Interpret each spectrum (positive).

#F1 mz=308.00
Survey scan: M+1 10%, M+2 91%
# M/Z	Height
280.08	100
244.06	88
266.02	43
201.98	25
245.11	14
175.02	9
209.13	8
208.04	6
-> Reads as inorganic or metal-containing ion. A better scan would help confirm this. Retention 3349 s. Energy setting: 35.

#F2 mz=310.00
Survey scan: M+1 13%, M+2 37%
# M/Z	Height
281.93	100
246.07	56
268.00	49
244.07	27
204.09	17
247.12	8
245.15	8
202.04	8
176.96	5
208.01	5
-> Reads as inorganic or metal-containing ion. A better scan would help confirm this. Retention 3347 s. Energy setting: 35.

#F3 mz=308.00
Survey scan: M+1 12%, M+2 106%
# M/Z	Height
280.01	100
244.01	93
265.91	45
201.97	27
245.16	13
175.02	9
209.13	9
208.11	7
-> Reads as inorganic or metal-containing ion. A better scan would help confirm this. Retention 3346 s. Energy setting: 35.

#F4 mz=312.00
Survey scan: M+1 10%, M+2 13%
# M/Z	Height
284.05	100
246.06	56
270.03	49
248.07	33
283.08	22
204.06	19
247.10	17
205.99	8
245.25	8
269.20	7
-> Reads as inorganic or metal-containing ion. A better scan would help confirm this. Retention 3346 s. Energy setting: 35.

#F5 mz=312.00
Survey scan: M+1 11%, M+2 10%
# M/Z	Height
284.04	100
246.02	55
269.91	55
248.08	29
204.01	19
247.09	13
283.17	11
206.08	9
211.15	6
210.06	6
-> Reads as inorganic or metal-containing ion. A better scan would help confirm this. Retention 3348 s. Energy setting: 35.

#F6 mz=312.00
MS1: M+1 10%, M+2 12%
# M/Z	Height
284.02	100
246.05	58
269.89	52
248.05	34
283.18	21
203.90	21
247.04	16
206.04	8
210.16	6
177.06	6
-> Reads as inorganic or metal-containing ion. A better scan would help confirm this. Retention 3347 s. Energy setting: 35.

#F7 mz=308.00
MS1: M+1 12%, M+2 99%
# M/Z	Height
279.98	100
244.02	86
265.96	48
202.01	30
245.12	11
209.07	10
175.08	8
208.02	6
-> Reads as inorganic or metal-containing ion. Retention 3348 s. Energy setting: 35.

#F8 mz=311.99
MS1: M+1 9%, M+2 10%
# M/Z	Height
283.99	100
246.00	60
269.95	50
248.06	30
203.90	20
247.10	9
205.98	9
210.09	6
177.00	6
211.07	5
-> Reads as inorganic or metal-containing ion. A better scan would help confirm this. Retention 3350 s. Energy setting: 35.

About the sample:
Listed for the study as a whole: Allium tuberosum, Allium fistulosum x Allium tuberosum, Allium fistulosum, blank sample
Acquired on: LTQ-FT (Thermo Fisher Scientific)
Run details: cultivar: Nakamidori; organism: Allium fistulosum x Allium tuberosum; tissue: leaf
Study: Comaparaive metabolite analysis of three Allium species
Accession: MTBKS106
